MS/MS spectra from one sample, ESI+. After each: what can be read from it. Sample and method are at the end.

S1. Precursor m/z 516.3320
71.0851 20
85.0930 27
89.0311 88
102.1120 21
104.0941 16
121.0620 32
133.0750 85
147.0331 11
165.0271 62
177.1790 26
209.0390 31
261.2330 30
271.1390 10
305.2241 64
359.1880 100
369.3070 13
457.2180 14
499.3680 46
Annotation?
Unassigned. Retention 15.7 min.

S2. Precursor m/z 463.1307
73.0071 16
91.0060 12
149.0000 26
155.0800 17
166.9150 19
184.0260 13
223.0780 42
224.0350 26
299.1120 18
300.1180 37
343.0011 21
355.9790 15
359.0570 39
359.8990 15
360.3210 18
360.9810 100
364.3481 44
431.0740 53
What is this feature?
Tentative composition C23H22F3N2O3S+. This scan alone may not settle the call. Much of the strong signal is not assigned to this ion. Retention 15.7 min.

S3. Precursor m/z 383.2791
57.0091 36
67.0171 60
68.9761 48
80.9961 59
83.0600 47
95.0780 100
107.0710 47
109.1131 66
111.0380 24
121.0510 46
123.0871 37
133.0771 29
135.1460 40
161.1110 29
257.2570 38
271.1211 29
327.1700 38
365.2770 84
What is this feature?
No confident match or formula. Retention 15.7 min.

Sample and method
Sample origin: Homo sapiens
MS platform: Orbitrap Eclipse
Run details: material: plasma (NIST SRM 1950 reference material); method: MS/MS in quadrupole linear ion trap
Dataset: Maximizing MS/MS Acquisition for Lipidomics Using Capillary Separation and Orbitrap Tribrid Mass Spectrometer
Tags: lipidomics, nanoLC, tribrid instrument
Repository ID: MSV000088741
